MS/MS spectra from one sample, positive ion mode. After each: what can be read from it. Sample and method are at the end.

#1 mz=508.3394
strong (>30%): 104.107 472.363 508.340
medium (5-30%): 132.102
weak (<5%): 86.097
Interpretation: Losses from the precursor: HCl to 472.363. By mass alone: 132.102 C6H14NO2+, 104.107 C5H14NO+. No formula scored well. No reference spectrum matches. Elutes at 680 s.

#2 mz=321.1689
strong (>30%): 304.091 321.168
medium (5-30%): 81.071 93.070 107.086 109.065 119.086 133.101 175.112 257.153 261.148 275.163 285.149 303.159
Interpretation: Losses from the precursor: H2O to 303.159, 2 H2O to 285.149, C2H4O2 to 261.148, CH2O2 + H2O to 257.153. By mass alone: 133.101 C10H13+, 119.086 C9H11+, 109.065 C7H9O+, 107.086 C8H11+, 93.070 C7H9+, 81.071 C6H9+. No formula scored well. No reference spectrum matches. Elutes at 451 s.

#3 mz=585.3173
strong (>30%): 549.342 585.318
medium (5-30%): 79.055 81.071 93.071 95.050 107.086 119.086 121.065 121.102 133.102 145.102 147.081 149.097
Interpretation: Losses from the precursor: HCl to 549.342. By mass alone: 145.102 C11H13+, 133.102 C10H13+, 121.102 C9H13+, 121.065 C8H9O+, 119.086 C9H11+, 107.086 C8H11+, 95.050 C6H7O+, 93.071 C7H9+, 81.071 C6H9+, 79.055 C6H7+. No formula scored well. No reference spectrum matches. Elutes at 630 s.

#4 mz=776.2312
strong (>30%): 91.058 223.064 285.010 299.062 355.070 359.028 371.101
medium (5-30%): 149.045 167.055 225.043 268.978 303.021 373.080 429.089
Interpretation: Likely siloxane background ion. Elutes at 744 s.

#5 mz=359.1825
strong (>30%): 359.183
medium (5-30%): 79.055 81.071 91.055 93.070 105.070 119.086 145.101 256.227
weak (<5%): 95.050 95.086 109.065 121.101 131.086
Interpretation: By mass alone: 145.101 C11H13+, 131.086 C10H11+, 121.101 C9H13+, 119.086 C9H11+, 109.065 C7H9O+, 105.070 C8H9+, 95.086 C7H11+, 95.050 C6H7O+, 93.070 C7H9+, 91.055 C7H7+, 81.071 C6H9+, 79.055 C6H7+. No formula scored well. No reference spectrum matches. Elutes at 448 s.

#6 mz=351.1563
strong (>30%): 351.156 [precursor]
medium (5-30%): 81.070 [C6H9+] 119.086 [C9H11+] 333.242
weak (<5%): 91.055 [C7H7+] 93.070 [C7H9+] 95.086 [C7H11+] 105.070 [C8H9+] 107.086 [C8H11+] 109.065 [C7H9O+] 131.085 [C10H11+] 133.101 [C10H13+] 157.101 [C12H13+] 333.204
Interpretation: Ion formula probably C20H24NaO4+. Another ion of the same compound would help confirm this. Elutes at 514 s.

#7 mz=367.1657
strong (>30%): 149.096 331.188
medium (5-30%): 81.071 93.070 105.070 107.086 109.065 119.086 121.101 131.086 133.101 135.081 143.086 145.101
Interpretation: By mass alone: 145.101 C11H13+, 143.086 C11H11+, 135.081 C9H11O+, 133.101 C10H13+, 131.086 C10H11+, 121.101 C9H13+, 119.086 C9H11+, 109.065 C7H9O+, 107.086 C8H11+, 105.070 C8H9+, 93.070 C7H9+, 81.071 C6H9+. No formula scored well. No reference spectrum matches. Elutes at 562 s.

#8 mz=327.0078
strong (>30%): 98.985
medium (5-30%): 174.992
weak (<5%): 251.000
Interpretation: The ion is C9H19Cl3O4P+. Elutes at 559 s.

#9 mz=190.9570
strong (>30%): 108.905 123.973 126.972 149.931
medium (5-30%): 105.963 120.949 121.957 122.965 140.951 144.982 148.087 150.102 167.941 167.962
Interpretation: Likely inorganic or metal-containing ion. Elutes at 784 s.

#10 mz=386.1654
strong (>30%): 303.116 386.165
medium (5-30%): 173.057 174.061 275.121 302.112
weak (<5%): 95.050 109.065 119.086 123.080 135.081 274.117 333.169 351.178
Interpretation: By mass alone: 119.086 C9H11+, 109.065 C7H9O+. No formula scored well. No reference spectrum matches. Elutes at 430 s.

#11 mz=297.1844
strong (>30%): 81.070 [C6H9+] 93.070 [C7H9+] 95.086 [C7H11+] 105.070 [C8H9+] 107.086 [C8H11+] 109.102 [C8H13+] 119.086 [C9H11+] 121.102 [C9H13+] 133.101 [C10H13+] 157.101 [C12H13+] 171.117 [C13H15+] 279.232 297.185 [precursor]
medium (5-30%): 237.165 [C18H21+]
Interpretation: The ion is C20H25O2+. Elutes at 631 s.

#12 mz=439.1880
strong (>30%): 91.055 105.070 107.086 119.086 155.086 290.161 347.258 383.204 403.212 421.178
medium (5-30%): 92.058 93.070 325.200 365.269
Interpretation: Losses from the precursor: H2O to 421.178, HCl to 403.212. By mass alone: 155.086 C12H11+, 119.086 C9H11+, 107.086 C8H11+, 105.070 C8H9+, 93.070 C7H9+, 91.055 C7H7+. No formula scored well. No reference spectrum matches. Elutes at 477 s.

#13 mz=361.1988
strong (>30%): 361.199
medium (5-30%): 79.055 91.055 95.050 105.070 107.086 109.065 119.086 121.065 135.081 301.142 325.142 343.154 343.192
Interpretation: By mass alone: 135.081 C9H11O+, 121.065 C8H9O+, 119.086 C9H11+, 109.065 C7H9O+, 107.086 C8H11+, 105.070 C8H9+, 95.050 C6H7O+, 91.055 C7H7+, 79.055 C6H7+. No formula scored well. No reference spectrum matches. Elutes at 460 s.

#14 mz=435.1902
strong (>30%): 399.215 [C22H32NaO5+]
medium (5-30%): 81.070 [C6H9+] 95.086 [C7H11+] 107.086 [C8H11+] 301.141 [C16H22NaO4+] 397.200 435.187 [precursor]
weak (<5%): 79.055 91.055 [C7H7+] 93.070 [C7H9+] 109.065 [C7H9O+] 119.086 131.086 [C10H11+] 145.101
Interpretation: Ion C22H33ClNaO5+, likely [M+Na]+ of C22H33ClO5; structure open. Elutes at 567 s.

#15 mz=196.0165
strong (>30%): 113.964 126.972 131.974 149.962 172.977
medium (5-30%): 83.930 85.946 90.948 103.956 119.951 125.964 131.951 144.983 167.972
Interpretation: Likely inorganic or metal-containing ion. Elutes at 791 s.

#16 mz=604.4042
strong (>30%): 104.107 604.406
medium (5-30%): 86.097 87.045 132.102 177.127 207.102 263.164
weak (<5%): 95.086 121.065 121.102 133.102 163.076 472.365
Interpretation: Ranked ion formulas (unconfirmed): C31H58NO10+, score 0.73. If C31H58NO10+: peaks explained: 263.164 C16H23O3+, 207.102 C12H15O3+, 177.127 C12H17O+, 121.065 C8H9O+, 87.045 C4H7O2+. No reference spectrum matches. Elutes at 625 s.

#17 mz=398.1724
strong (>30%): 91.055 [C7H7+] 223.148 [C17H19+] 251.143 [C18H19O+] 326.176 [C20H24NO3+] 344.186 [C20H26NO4+] 345.169 362.152 [C20H25ClNO3+] 363.181 380.162 [C20H27ClNO4+]
medium (5-30%): 121.065 [C8H9O+] 131.086 [C10H11+] 141.070 [C11H9+] 233.134 [C18H17+] 268.169 [C18H22NO+]
Interpretation: Ion C20H29ClNO5+, likely [M+H]+ of C20H28ClNO5; structure open. Elutes at 435 s.

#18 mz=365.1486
strong (>30%): 329.172 [C18H26NaO4+] 347.141 365.145 [precursor]
medium (5-30%): 119.085 [C9H11+] 157.101 [C12H13+] 158.105 210.083 245.114 284.172 302.183 305.130 [C18H22ClO2+] 311.163 329.132 347.258
Interpretation: Ion C18H27ClNaO4+, likely [M+Na]+ of C18H27ClO4; structure open. A better scan would help confirm this. Elutes at 551 s.

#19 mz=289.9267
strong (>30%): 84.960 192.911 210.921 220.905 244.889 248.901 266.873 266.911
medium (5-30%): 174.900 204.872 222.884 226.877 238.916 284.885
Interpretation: Likely inorganic or metal-containing ion. Elutes at 791 s.

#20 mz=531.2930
strong (>30%): 75.045 [C3H7O2+] 81.034 [C5H5O+] 98.985 [H4O4P+] 109.029 [C6H5O2+] 261.037 [C6H14O9P+]
medium (5-30%): 81.070 [C6H9+] 85.029 [C4H5O2+] 85.102 [C6H13+] 107.086 [C8H11+] 119.086 [C9H11+] 127.039 [C6H7O3+] 133.101 [C10H13+] 163.060 [C6H11O5+] 271.263 [C17H35O2+]
Interpretation: Tentatively the lipid LPI O-14:0 (C23H47O11P, [M+H]+). Elutes at 568 s.

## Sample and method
Source given for the study: environmental samples
Instrument: Q Exactive
Run details: method: positive mode; extract: PPL solid-phase extraction; material: seawater dissolved organic matter
Data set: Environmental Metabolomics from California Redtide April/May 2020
